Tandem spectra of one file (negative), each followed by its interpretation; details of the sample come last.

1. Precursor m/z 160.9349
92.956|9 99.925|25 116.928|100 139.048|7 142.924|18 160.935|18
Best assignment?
Likely inorganic or metal-containing ion. The spectrum may be mixed. RT = 0.9 min Energy setting: 57.

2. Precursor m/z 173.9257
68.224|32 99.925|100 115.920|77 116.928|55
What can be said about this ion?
Likely metal adduct ion. RT = 1.0 min Energy setting: 57.

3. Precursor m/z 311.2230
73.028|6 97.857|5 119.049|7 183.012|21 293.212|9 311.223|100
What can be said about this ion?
C18H31O4-; most likely C18H32O4 as [M-H]-. No structure assigned. RT = 0.4 min Energy setting: 57.

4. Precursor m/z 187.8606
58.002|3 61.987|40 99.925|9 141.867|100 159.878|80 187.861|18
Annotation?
Likely inorganic or metal-containing ion. RT = 2.2 min Energy setting: 57.

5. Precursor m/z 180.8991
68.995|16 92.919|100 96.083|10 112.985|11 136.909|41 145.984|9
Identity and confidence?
Likely inorganic or metal-containing ion. This scan alone may not settle the call. RT = 1.6 min Energy setting: 57.

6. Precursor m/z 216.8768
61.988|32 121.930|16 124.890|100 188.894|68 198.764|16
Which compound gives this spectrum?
Likely inorganic or metal-containing ion. RT = 0.7 min Energy setting: 57.

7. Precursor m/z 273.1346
57.034|36 59.013|87(C2H3O2-) 80.905|12 87.008|16 104.024|13 273.133|100(C13H21O6- precursor)
Which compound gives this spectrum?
Tentative composition C13H21O6-. RT = 0.4 min Energy setting: 57.

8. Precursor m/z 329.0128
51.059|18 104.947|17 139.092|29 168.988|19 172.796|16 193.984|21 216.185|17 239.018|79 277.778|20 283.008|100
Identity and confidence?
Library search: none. Formula candidates: C16H9O6S-, score 0.19. Precursor loses CH2O2 to 283.008. RT = 0.8 min Energy setting: 57.

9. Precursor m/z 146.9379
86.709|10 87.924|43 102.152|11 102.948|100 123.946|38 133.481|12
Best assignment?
Reads as iron adduct ion (FeC2H3O4-). RT = 1.0 min Energy setting: 57.

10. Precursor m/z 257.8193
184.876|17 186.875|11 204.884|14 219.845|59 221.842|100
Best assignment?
Likely inorganic or metal-containing ion. RT = 0.5 min Energy setting: 57.

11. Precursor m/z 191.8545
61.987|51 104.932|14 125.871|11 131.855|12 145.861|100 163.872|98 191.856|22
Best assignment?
Likely inorganic or metal-containing ion. RT = 2.3 min Energy setting: 57.

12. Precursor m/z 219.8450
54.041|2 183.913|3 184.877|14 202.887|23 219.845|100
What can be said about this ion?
Likely inorganic or metal-containing ion. RT = 2.2 min Energy setting: 57.

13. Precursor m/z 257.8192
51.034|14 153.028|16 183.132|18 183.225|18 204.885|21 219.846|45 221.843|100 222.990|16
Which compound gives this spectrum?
Likely inorganic or metal-containing ion. This scan alone may not settle the call. RT = 1.0 min Energy setting: 57.

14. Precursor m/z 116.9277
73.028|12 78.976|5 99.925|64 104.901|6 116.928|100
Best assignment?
Likely inorganic or metal-containing ion. RT = 1.8 min Energy setting: 57.

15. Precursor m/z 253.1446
89.872|10 209.154|100(C13H21O2-) 253.144|38(C14H21O4- precursor)
What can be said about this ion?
C14H21O4-; most likely C14H22O4 as [M-H]-. No structure assigned. This scan alone may not settle the call. RT = 0.4 min Energy setting: 57.
Ranked candidates for C14H22O4 [M-H]-: C=C1C(=O)OC(CCCCCCCC)C1C(=O)O, p=0.29; something else, p=0.71

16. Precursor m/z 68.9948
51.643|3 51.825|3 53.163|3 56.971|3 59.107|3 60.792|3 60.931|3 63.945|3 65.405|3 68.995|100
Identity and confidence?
Likely inorganic or metal-containing ion. RT = 1.5 min Energy setting: 57.

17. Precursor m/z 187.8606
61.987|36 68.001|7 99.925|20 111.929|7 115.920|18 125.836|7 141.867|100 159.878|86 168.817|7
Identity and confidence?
Likely inorganic or metal-containing ion. RT = 1.1 min Energy setting: 57.

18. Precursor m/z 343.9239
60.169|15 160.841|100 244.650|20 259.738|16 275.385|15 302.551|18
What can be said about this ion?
Likely inorganic or metal-containing ion. This scan alone may not settle the call. RT = 0.8 min Energy setting: 57.

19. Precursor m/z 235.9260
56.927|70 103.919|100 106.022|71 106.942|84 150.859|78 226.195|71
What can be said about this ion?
Likely inorganic or metal-containing ion. RT = 0.4 min Energy setting: 57.

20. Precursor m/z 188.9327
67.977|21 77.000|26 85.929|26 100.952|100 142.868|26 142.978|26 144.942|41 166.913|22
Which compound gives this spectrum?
Likely inorganic or metal-containing ion. RT = 0.7 min Energy setting: 57.

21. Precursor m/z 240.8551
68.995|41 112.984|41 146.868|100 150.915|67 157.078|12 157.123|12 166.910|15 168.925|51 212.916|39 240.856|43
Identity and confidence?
Likely inorganic or metal-containing ion. RT = 2.3 min Energy setting: 57.

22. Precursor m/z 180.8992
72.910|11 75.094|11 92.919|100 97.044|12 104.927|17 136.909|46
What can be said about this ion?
Likely inorganic or metal-containing ion. RT = 0.7 min Energy setting: 57.

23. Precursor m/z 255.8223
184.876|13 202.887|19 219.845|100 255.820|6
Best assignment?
Likely inorganic or metal-containing ion. RT = 0.5 min Energy setting: 57.

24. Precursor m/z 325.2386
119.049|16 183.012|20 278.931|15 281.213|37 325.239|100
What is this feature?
The ion is C19H33O4-. The spectrum may be mixed. RT = 0.4 min Energy setting: 57.

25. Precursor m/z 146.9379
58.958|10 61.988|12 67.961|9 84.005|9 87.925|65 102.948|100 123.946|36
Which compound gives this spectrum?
Reads as iron adduct ion (FeC2H3O4-). RT = 1.7 min Energy setting: 57.

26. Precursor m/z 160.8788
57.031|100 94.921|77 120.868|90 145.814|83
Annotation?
Likely inorganic or metal-containing ion. The spectrum may be mixed. RT = 2.2 min Energy setting: 57.

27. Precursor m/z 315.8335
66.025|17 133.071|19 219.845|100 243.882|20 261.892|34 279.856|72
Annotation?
Likely inorganic or metal-containing ion. RT = 2.3 min Energy setting: 57.

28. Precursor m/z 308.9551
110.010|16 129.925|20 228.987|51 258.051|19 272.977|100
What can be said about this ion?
Likely inorganic or metal-containing ion. RT = 0.8 min Energy setting: 57.

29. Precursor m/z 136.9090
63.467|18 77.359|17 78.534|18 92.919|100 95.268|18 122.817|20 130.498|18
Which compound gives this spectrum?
Likely inorganic or metal-containing ion. This scan alone may not settle the call. RT = 2.1 min Energy setting: 57.

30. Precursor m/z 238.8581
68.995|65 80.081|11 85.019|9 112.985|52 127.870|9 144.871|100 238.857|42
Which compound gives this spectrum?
Likely inorganic or metal-containing ion. RT = 2.2 min Energy setting: 57.

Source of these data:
Acquired on: Thermo Q Exactive HF hybrid Orbitrap
Study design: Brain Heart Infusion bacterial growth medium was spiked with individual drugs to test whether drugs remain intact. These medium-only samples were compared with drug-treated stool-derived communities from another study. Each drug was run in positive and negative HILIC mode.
Run type: blank
Study: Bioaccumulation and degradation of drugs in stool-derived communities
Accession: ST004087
